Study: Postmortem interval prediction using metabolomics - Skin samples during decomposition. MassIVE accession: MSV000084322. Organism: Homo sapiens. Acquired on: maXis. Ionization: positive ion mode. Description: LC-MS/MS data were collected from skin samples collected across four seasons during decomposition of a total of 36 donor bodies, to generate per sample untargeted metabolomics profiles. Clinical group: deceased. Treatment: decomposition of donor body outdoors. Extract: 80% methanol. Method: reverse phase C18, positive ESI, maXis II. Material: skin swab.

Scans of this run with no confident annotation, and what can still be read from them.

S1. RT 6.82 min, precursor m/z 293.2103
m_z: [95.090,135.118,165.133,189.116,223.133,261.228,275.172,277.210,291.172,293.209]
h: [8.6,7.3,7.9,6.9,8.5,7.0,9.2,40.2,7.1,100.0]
Tentative composition C18H29O3+. A better scan would help confirm this.

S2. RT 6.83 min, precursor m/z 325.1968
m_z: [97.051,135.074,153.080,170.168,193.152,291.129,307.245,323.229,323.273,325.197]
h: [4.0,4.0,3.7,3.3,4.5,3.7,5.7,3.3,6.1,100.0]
The ion is C16H30NaO5+. Another ion of the same compound would help confirm this.

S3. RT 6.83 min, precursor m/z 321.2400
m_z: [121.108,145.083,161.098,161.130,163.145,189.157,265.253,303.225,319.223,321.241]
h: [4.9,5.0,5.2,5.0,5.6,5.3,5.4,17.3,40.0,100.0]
Tentative composition C20H33O3+.

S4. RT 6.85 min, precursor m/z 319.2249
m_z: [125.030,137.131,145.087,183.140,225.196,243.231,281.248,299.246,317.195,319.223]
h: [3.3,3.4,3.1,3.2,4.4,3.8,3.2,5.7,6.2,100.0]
The ion is C18H32NaO3+. Another ion of the same compound would help confirm this.

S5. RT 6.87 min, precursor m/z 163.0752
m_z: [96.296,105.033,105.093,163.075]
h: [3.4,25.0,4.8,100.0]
The ion is C10H11O2+. A better scan would help confirm this. (p = 0.98).
Candidates, with the chance of each: Allyl benzoate, C=CCOC(=O)c1ccccc1 as [M+H]+ 0.21; Benzoylacetone, CC(=O)CC(=O)c1ccccc1 as [M+H]+ 0.14; 3-hydroxypropyl benzoate, O=C(OCCCO)c1ccccc1 as [M+H-H2O]+ 0.04; none of these 0.61
Assigned peaks: 105.033 C7H5O+ (C3H6O lost); 163.075 C10H11O2+ precursor

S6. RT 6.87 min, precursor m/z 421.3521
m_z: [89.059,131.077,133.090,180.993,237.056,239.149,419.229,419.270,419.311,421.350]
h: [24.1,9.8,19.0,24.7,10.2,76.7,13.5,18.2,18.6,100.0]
Tentative composition C23H49O6+. A better scan would help confirm this.

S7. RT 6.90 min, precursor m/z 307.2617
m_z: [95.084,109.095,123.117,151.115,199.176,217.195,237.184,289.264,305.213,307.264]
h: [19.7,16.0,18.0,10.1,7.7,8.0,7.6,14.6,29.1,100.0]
Tentative composition C20H35O2+. A better scan would help confirm this.

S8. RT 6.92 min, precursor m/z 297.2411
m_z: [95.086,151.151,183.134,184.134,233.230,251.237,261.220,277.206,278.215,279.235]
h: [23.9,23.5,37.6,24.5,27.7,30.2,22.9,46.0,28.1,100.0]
Tentative composition C18H33O3+. Some main peaks are unassigned, so the spectrum may be mixed.

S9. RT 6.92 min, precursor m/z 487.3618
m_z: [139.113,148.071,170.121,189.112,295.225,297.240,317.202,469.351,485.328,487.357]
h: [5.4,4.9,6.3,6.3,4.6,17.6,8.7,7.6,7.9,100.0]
Tentative composition C25H52NaO7+. Another ion of the same compound would help confirm this.

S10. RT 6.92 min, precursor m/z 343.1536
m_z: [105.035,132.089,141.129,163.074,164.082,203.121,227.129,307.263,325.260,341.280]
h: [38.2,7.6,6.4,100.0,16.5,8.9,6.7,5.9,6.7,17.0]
Tentatively Di(propylene glycol) dibenzoate, CC(COCC(C)OC(=O)c1ccccc1)OC(=O)c1ccccc1 (C20H22O5, [M+H]+). Likely class: Benzene and substituted derivatives. (p = 0.54).
Candidates for C20H22O5 [M+H]+, with the chance of each: Di(propylene glycol) dibenzoate, CC(COCC(C)OC(=O)c1ccccc1)OC(=O)c1ccccc1 0.54; 3-(3-benzoyloxypropoxy)propyl benzoate, O=C(OCCCOCCCOC(=O)c1ccccc1)c1ccccc1 0.10; 2-(2-benzoyloxypropoxy)propyl benzoate, CC(COC(=O)c1ccccc1)OCC(C)OC(=O)c1ccccc1 0.08; none of these 0.28
Assigned peaks: 105.035 C7H5O+; 141.129 C9H17O+; 163.074 C10H11O2+; 227.129 C12H19O4+

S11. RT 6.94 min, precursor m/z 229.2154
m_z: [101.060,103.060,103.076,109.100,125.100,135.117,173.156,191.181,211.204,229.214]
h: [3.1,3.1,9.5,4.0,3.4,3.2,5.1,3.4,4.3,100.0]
Tentative composition C14H29O2+.

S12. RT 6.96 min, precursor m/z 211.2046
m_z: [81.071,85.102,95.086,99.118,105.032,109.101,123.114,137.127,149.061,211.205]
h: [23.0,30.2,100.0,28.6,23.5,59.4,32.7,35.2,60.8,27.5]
Likely formula C14H28O2 ([M+H-H2O]+, ion C14H27O+). A better scan would help confirm this. (p = 0.71).
Assigned peaks: 81.071 C6H9+; 85.102 C6H13+; 95.086 C7H11+; 99.118 C7H15+; 109.101 C8H13+; 211.205 C14H27O+ precursor

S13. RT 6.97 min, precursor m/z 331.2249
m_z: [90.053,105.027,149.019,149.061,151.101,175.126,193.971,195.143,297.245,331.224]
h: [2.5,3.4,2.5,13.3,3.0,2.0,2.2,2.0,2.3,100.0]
Tentative composition C19H32NaO3+. Another ion of the same compound would help confirm this.

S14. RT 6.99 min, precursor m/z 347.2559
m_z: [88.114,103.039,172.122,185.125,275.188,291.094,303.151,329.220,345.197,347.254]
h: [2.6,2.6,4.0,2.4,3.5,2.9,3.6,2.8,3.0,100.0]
Tentative composition C20H36NaO3+. Another ion of the same compound would help confirm this.

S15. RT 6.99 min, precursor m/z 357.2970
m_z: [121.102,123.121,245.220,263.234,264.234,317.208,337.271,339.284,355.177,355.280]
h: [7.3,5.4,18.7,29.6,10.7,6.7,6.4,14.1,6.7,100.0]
The ion is C21H41O4+. A better scan would help confirm this. Some main peaks are unassigned, so the spectrum may be mixed.

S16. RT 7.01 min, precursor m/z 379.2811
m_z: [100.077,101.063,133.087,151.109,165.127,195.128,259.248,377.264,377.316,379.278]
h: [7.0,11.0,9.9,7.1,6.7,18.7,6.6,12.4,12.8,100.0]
The ion is C21H40NaO4+. Another ion of the same compound would help confirm this.

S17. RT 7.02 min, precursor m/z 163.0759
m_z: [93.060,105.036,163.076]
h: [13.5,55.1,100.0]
The ion is C10H11O2+. A better scan would help confirm this.

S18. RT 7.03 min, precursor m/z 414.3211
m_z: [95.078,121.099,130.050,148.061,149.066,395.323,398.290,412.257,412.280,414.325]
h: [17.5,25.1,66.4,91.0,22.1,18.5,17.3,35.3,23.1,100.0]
Tentative composition C23H44NO5+.

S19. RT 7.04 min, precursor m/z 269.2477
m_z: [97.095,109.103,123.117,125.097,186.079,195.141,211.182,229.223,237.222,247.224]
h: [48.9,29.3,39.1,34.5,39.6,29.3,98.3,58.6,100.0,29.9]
Tentative composition C17H33O2+. A better scan would help confirm this. Some main peaks are unassigned, so the spectrum may be mixed.

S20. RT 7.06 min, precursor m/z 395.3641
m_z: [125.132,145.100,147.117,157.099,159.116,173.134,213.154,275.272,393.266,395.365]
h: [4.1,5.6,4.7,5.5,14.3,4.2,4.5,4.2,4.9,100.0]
Tentative composition C29H47+. A better scan would help confirm this.

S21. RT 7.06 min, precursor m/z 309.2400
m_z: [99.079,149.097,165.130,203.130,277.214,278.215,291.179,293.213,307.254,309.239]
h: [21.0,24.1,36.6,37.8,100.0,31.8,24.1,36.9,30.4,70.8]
Tentative composition C19H33O3+. A better scan would help confirm this. Some main peaks are unassigned, so the spectrum may be mixed.

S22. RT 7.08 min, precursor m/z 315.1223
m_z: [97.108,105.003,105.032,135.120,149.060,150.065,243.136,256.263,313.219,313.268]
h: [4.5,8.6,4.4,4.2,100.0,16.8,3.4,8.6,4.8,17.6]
Tentative composition C18H19O5+. (p = 0.57).
Candidates for C18H18O5 [M+H]+, with the chance of each: Diethylene glycol dibenzoate, O=C(OCCOCCOC(=O)c1ccccc1)c1ccccc1 0.43; none of these 0.57
Assigned peaks: 105.032 C7H5O+; 149.060 C9H9O2+

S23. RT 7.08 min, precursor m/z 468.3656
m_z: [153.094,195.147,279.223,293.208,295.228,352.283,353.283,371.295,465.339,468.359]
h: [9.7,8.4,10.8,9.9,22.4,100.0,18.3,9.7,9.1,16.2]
Tentative composition C27H50NO5+. (p = 0.62).
Assigned peaks: 293.208 C18H29O3+; 295.228 C18H31O3+; 352.283 C21H38NO3+; 353.283 C25H37O+; 371.295 C25H39O2+ (C2H11NO3 lost)

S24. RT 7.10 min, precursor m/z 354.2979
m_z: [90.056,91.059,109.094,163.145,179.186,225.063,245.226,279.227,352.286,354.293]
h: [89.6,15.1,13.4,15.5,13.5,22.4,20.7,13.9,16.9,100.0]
Small ions: 90.056 C3H8NO2+.

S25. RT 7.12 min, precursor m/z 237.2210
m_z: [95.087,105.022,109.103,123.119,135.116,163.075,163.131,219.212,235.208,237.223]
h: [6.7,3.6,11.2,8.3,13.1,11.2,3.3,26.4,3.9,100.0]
Likely formula C16H28O ([M+H]+, ion C16H29O+). (p = 0.86).
Candidates for C16H28O [M+H]+, with the chance of each: Ambroxide, CC1(C)CCCC2(C)C1CCC1(C)OCCC12 0.16; none of these 0.84
Assigned peaks: 95.087 C7H11+; 109.103 C8H13+; 135.116 C10H15+; 219.212 C16H27+ (H2O lost); 237.223 C16H29O+ precursor

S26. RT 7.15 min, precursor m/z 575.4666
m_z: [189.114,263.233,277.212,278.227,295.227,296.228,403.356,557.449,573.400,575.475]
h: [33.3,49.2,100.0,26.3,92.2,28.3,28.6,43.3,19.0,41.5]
Tentative composition C36H63O5+. A better scan would help confirm this.

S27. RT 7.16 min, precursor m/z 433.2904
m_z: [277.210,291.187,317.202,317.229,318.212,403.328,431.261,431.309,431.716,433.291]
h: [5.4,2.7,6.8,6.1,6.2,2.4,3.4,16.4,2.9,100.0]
Tentative composition C24H42NaO5+. Another ion of the same compound would help confirm this.

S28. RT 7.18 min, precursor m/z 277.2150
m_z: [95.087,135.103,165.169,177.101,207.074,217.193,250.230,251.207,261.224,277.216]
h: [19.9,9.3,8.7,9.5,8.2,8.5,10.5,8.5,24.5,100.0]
Tentative composition C18H29O2+. A better scan would help confirm this.

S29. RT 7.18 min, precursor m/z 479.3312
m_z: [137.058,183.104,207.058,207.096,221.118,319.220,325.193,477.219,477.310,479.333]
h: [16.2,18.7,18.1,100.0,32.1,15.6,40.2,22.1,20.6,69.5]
Tentative composition C26H48NaO6+. A better scan would help confirm this. Some main peaks are unassigned, so the spectrum may be mixed.

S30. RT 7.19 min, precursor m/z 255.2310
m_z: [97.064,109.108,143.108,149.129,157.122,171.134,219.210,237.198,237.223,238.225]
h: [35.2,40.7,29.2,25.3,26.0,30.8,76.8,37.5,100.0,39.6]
Mass differences fit H2O to 237.223, 2 H2O to 219.210. Small ions: 143.108 C8H15O2+.

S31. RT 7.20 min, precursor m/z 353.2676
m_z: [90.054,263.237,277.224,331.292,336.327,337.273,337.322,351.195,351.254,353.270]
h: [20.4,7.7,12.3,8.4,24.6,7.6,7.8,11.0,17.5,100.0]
The ion is C19H38NaO4+. Another ion of the same compound would help confirm this.

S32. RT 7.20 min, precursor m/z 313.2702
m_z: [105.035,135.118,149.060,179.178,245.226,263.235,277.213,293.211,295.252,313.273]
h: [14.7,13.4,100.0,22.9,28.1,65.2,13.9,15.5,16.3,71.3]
Tentative composition C19H37O3+. A better scan would help confirm this.

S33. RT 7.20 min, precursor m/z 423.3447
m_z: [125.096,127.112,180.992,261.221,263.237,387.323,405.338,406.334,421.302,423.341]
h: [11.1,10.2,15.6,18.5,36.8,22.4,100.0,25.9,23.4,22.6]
Tentative composition C26H47O4+. (p = 0.69).
Assigned peaks: 125.096 C8H13O+; 127.112 C8H15O+; 261.221 C18H29O+; 263.237 C18H31O+; 387.323 C26H43O2+ (2 H2O lost); 405.338 C26H45O3+ (H2O lost)

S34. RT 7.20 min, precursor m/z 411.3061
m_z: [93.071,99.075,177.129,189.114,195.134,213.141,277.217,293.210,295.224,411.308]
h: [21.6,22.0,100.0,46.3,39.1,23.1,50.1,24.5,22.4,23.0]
Tentative composition C24H43O5+. A better scan would help confirm this. (p = 0.73).
Assigned peaks: 93.071 C7H9+; 177.129 C12H17O+; 189.114 C9H17O4+; 277.217 C18H29O2+; 293.210 C18H29O3+; 295.224 C18H31O3+; 411.308 C24H43O5+ precursor
